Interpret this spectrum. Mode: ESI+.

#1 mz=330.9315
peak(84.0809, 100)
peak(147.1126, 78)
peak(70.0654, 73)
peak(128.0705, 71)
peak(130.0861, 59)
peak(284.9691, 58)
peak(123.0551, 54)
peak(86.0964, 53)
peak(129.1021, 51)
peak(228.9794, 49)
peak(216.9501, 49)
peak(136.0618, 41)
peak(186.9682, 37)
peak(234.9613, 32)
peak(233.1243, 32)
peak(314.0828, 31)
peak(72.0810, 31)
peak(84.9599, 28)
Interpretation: Small ions: 86.0964 C5H12N+, 84.0809 C5H10N+, 72.0810 C4H10N+, 70.0654 C4H8N+. Eluted at 16 s.

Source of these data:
Sample origin: Mus musculus
Instrument: Q Exactive
Preparation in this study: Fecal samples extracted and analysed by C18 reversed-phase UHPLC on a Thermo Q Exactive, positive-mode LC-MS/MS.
Run details: method: C18 RP UHPLC, Q Exactive, positive mode; medium: high-fat diet; material: feces; strain: C57BL/6N; latitude and longitude as deposited: 42.06 N, 87.67 W; treatment: control (no sleep disruption); time: before sleep disruption
Project: ONR MouseStudy
